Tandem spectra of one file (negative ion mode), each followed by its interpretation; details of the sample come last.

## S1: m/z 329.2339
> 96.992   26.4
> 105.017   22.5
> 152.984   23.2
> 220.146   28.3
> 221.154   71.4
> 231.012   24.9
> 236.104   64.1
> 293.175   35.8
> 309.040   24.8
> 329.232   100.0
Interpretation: Composition C18H33O5-; not identified further. Much of the strong signal is not assigned to this ion. The spectrum may be mixed. Eluted at 9.6 min. Collision energy 35.

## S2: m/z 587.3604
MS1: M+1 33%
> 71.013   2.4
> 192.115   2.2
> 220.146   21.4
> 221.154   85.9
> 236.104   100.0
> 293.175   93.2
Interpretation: Best ion formula, uncertain: C34H51O8-. Confidence 0.64. Eluted at 9.6 min. Collision energy 35.
Peak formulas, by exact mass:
220.146 C14H20O2-•
221.154 C14H21O2-
236.104 C13H16O4-•
293.175 C17H25O4-

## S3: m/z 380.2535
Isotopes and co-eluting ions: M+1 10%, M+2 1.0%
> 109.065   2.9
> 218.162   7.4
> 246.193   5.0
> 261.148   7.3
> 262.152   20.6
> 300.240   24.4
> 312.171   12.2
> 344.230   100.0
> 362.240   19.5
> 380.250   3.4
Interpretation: Composition C22H35O5-; not identified further. The selected precursor is its M+1 isotope peak. Eluted at 9.7 min. Collision energy 35.

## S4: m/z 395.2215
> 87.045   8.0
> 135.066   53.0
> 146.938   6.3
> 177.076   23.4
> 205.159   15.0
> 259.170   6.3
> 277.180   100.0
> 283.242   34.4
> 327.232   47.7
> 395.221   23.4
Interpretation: Likely the lipid FA 22:6 (C22H32O2, [M-H+HCOONa]-). Another ion of the same compound would help confirm this. Confidence 0.86. The spectrum may be mixed. Eluted at 9.7 min. Collision energy 35.
Peak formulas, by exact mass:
87.045 C4H7O2-
135.066 C5H11O4-
205.159 C14H21O-
259.170 C17H23O2-
277.180 C17H25O3-
283.242 C21H31-
327.232 C22H31O2- (CHNaO2 lost)
395.221 C23H32NaO4- (precursor)

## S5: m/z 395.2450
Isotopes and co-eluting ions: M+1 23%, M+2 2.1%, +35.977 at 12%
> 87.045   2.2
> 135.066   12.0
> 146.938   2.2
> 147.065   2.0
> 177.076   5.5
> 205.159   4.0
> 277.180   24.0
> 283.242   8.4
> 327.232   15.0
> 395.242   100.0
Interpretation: Tentatively CC(C)(C)c1cc(CCC(=O)OCC(CO)(CO)CO)cc(C(C)(C)C)c1O (C22H36O6, [M-H]-). Confidence 0.64. Eluted at 9.7 min. Collision energy 35.
Possible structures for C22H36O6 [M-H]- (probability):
CC(C)(C)c1cc(CCC(=O)OCC(CO)(CO)CO)cc(C(C)(C)C)c1O 0.64
CCCCc1cc(CCC(=O)OCC(CO)(CO)CO)cc(CCCC)c1O 0.05
not listed 0.31
Peak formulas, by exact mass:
87.045 C4H7O2-
135.066 C5H11O4-
147.065 C6H11O4-
177.076 C7H13O5-
205.159 C14H21O-
277.180 C17H25O3-
283.242 C21H31-
395.242 C22H35O6- (precursor)

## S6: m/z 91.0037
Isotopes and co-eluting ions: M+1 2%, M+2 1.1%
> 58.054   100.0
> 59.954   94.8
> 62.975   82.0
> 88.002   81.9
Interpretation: Best ion formula, uncertain: C2H3O4-. Much of the strong signal is not assigned to this ion. Eluted at 9.8 min. Collision energy 35.

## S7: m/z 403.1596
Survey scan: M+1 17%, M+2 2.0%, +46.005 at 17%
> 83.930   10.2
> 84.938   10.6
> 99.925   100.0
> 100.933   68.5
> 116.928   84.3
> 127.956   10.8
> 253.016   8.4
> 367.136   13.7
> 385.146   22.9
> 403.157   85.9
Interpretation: Reads as iron adduct ion (FeC18H34NO3Cl-). Confidence 0.53. Eluted at 9.8 min. Collision energy 35.

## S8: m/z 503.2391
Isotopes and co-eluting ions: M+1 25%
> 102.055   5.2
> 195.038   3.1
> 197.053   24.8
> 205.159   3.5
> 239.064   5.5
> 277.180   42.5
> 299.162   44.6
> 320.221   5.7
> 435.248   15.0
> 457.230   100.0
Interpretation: Ion C24H36N2NaO8-, likely [M-H+HCOONa]- of C23H36N2O6; structure open. Likely class: Carboxylic acids and derivatives. Another ion of the same compound would help confirm this. Confidence 0.87. Eluted at 9.8 min. Collision energy 35.
Peak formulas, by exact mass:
102.055 C4H8NO2-
197.053 C6H10N2NaO4-
239.064 C8H12N2NaO5-
277.180 C17H25O3-
299.162 C17H24NaO3-
320.221 C19H30NO3-
435.248 C23H35N2O6- (CHNaO2 lost)
457.230 C23H34N2NaO6- (CH2O2 lost)

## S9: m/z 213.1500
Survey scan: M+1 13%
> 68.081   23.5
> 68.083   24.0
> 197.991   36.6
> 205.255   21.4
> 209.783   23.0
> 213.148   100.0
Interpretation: Best ion formula, uncertain: C12H21O3-. Much of the strong signal is not assigned to this ion. Eluted at 9.9 min. Collision energy 35.

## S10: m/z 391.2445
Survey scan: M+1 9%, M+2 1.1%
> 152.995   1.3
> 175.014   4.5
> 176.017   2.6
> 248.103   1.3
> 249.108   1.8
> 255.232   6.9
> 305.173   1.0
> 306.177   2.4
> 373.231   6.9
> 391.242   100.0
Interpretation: Best ion formula, uncertain: C21H32N3O4-. The selected precursor is its M+1 isotope peak. Eluted at 9.9 min. Collision energy 35.

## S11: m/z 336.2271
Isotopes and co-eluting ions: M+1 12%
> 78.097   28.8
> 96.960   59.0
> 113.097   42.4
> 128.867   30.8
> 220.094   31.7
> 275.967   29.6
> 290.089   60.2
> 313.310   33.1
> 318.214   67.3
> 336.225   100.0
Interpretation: Composition C20H31O4-; not identified further. The selected precursor is its M+1 isotope peak. Eluted at 10.0 min. Collision energy 35.

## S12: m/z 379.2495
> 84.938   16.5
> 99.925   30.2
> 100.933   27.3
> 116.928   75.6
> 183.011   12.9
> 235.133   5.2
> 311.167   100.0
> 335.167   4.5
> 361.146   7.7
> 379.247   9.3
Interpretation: Best ion formula, uncertain: C22H35O5-. This scan alone may not settle the call. Much of the strong signal is not assigned to this ion. The spectrum may be mixed. Eluted at 10.1 min. Collision energy 35.

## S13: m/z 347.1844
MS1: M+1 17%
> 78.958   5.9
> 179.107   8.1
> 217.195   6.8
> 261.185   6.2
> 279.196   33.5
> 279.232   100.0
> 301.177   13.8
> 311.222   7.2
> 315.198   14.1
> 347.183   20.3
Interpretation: Composition C18H28NaO5-; not identified further. Another ion of the same compound would help confirm this. Much of the strong signal is not assigned to this ion. Eluted at 10.1 min. Collision energy 35.

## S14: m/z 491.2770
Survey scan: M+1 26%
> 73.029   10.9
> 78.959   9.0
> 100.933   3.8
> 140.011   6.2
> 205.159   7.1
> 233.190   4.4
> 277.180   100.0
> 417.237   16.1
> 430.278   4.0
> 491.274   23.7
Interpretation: Best ion formula, uncertain: C22H43F3O6P-. Another ion of the same compound would help confirm this. Eluted at 10.1 min. Collision energy 35.

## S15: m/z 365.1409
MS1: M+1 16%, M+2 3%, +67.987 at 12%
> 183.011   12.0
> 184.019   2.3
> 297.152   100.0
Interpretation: Ion C17H26NaO5S-, likely [M-H+HCOONa]- of C16H26O3S; structure open. Likely class: Benzene and substituted derivatives. Another ion of the same compound would help confirm this. Confidence 0.90. Eluted at 10.2 min. Collision energy 35.
Peak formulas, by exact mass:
183.011 C8H7O3S-
297.152 C16H25O3S- (CHNaO2 lost)

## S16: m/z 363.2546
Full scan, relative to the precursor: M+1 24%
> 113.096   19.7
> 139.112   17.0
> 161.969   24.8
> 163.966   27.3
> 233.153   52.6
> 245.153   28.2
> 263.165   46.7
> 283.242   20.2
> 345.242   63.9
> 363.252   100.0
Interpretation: Ion C22H35O4-, likely [M-H]- of C22H36O4; structure open. Likely class: Fatty Acyls. Confidence 0.87. Eluted at 10.3 min. Collision energy 35.
Possible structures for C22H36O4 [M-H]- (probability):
Ciprostene (calcium salt), CCCCCC(O)C=CC1C(O)CC2(C)CC(=CCCCC(=O)O)CC12 0.33
CCCCCC(O)C=CC1C2CC(C)(CO2)C1CC=CCCCC(=O)O 0.08
CCCCCC(O)CC=CC1CC(O)C2CC(=CCCCC(=O)O)CC12 0.05
not listed 0.54
Peak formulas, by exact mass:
113.096 C7H13O-
139.112 C9H15O-
233.153 C15H21O2-
245.153 C16H21O2-
263.165 C16H23O3-
283.242 C21H31- (CH4O4 lost)
345.242 C22H33O3- (H2O lost)
363.252 C22H35O4- (precursor)

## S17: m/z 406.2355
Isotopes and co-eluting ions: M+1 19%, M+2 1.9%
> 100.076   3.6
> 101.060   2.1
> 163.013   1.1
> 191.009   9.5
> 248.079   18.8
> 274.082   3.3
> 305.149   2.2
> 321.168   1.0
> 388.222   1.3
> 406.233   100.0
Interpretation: Best ion formula, uncertain: C24H33NNaO3-. Another ion of the same compound would help confirm this. Eluted at 10.3 min. Collision energy 35.

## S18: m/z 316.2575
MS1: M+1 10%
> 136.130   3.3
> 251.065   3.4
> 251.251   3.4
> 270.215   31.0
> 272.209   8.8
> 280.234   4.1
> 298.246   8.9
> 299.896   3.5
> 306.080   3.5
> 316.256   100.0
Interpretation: Composition C18H35O4-; not identified further. The selected precursor is its M+1 isotope peak. Eluted at 10.3 min. Collision energy 35.

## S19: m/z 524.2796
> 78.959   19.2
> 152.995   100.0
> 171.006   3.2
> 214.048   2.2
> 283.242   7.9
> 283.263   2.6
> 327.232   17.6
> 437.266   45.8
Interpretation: Ion C27H43NO7P-, likely [M-H]- of C27H44NO7P; structure open. Confidence 0.98. The spectrum may be mixed. Eluted at 10.4 min. Collision energy 35.
Peak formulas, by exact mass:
78.959 O3P-
152.995 C3H6O5P-
283.242 C21H31-
327.232 C22H31O2-

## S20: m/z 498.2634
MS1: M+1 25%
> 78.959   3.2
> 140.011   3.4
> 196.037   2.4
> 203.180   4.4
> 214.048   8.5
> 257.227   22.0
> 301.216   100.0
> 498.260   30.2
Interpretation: Likely the lipid LPE 18:2 (C23H44NO7P, [M+Na-2H]-). Another ion of the same compound would help confirm this. Confidence 0.82. Eluted at 10.5 min. Collision energy 35.
Peak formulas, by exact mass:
203.180 C15H23-
257.227 C19H29-
301.216 C20H29O2-
498.260 C23H42NNaO7P- (precursor)

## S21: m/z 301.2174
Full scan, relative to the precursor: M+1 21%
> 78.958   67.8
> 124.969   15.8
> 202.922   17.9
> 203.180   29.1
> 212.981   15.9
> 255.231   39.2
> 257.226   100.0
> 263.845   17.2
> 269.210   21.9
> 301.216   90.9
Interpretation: Best ion formula, uncertain: C20H29O2-. Possibly formed in the source. Eluted at 10.5 min. Collision energy 35.

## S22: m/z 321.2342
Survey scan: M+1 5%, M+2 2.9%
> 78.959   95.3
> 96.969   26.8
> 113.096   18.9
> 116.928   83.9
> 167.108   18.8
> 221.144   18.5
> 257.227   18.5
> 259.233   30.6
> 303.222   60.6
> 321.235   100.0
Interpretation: Neutral losses: H2O to 303.222. No confident formula. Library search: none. Eluted at 10.5 min. Collision energy 35.

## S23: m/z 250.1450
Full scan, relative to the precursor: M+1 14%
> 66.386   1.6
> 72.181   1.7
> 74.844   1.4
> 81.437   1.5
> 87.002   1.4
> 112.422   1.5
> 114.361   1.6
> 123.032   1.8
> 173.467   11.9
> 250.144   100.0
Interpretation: Best ion formula, uncertain: C14H20NO3-. This scan alone may not settle the call. Eluted at 10.5 min. Collision energy 35.

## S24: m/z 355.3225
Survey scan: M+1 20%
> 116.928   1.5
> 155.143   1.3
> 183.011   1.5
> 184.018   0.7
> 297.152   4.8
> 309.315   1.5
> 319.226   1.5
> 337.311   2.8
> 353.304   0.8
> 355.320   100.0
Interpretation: Composition C22H43O3-; not identified further. Eluted at 10.6 min. Collision energy 35.

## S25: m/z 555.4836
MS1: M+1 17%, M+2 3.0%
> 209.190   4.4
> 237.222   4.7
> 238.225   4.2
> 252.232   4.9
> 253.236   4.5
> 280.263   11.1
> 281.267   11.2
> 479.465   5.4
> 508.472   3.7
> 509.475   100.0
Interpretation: Composition C33H64NO5-; not identified further. The selected precursor is its M+1 isotope peak. Eluted at 10.6 min. Collision energy 35.

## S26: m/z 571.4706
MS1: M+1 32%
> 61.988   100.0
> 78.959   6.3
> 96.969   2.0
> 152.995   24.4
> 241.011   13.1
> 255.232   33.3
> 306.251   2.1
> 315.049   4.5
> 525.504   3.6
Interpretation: Tentative formulas, best first: C32H63N2O6- (42% of fragment height). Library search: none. Eluted at 10.6 min. Collision energy 35.

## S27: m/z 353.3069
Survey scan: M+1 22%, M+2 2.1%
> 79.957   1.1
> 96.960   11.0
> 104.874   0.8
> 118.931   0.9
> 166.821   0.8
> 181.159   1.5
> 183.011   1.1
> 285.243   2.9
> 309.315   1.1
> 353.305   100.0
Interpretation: Best ion formula, uncertain: C22H41O3-. Eluted at 10.6 min. Collision energy 35.

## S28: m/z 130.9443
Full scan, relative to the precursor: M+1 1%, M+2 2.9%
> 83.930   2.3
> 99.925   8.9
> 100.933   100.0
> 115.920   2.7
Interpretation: Likely inorganic or metal-containing ion. Confidence 0.80. Eluted at 10.7 min. Collision energy 35.

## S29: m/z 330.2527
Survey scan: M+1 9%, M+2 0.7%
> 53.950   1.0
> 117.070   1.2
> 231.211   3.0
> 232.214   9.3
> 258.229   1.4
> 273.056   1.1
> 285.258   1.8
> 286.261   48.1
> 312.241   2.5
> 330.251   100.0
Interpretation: Best ion formula, uncertain: C22H33O2-. The selected precursor is its M+1 isotope peak. Eluted at 10.8 min. Collision energy 35.

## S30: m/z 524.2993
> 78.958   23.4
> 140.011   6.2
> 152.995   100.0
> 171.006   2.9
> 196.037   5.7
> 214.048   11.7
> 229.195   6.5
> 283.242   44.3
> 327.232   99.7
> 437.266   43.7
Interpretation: Composition C24H47NO9P-; not identified further. Likely class: Glycerophospholipids. This scan alone may not settle the call. Confidence 0.91. The spectrum may be mixed. Eluted at 10.8 min. Collision energy 35.
Peak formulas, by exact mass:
78.958 O3P-
140.011 C2H7NO4P-
152.995 C3H6O5P-
196.037 C5H11NO5P-
214.048 C5H13NO6P-
229.195 C17H25-
283.242 C21H31-
327.232 C22H31O2-
437.266 C21H42O7P- (C3H5NO2 lost)

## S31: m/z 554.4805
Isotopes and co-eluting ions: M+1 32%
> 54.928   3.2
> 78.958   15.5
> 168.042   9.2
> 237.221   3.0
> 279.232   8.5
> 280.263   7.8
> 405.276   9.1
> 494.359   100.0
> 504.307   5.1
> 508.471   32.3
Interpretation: Composition C33H64NO5-; not identified further. Much of the strong signal is not assigned to this ion. Eluted at 10.8 min. Collision energy 35.

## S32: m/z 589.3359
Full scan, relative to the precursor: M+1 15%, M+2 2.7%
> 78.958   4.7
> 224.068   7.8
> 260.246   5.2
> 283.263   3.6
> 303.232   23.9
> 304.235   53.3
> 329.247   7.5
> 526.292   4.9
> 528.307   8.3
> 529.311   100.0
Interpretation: Composition C29H51NO9P-; not identified further. The selected precursor is its M+1 isotope peak. Eluted at 10.9 min. Collision energy 35.

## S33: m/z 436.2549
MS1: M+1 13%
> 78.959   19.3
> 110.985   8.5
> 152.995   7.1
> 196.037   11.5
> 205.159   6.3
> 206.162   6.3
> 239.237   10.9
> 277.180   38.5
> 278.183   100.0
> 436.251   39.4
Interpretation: Ion C23H35N2O6-, likely [M-H]- of C23H36N2O6; structure open. The selected precursor is its M+1 isotope peak. Confidence 0.89. Eluted at 10.9 min. Collision energy 35.

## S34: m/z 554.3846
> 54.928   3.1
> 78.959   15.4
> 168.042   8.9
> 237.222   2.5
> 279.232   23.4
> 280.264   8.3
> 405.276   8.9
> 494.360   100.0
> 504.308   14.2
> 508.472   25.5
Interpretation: Tentatively the lipid LPC O-18:0 (C26H56NO6P, [M+HCOO]-). Confidence 0.58. The spectrum may be mixed. Eluted at 10.9 min. Collision energy 35.
Peak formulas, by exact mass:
78.959 O3P-
168.042 C4H11NO4P-
279.232 C18H31O2-
280.264 C18H34NO-
405.276 C21H42O5P-
494.360 C25H53NO6P- (C2H4O2 lost)

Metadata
Organism: Homo sapiens
MS platform: Thermo Fusion Tribrid Orbitrap
Preparation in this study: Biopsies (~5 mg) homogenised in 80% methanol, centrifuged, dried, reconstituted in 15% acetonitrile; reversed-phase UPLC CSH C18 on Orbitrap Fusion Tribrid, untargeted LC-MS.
Clinical group: ulcerative colitis
Material: colon biopsy
Treatment: before FMT-AID
Sample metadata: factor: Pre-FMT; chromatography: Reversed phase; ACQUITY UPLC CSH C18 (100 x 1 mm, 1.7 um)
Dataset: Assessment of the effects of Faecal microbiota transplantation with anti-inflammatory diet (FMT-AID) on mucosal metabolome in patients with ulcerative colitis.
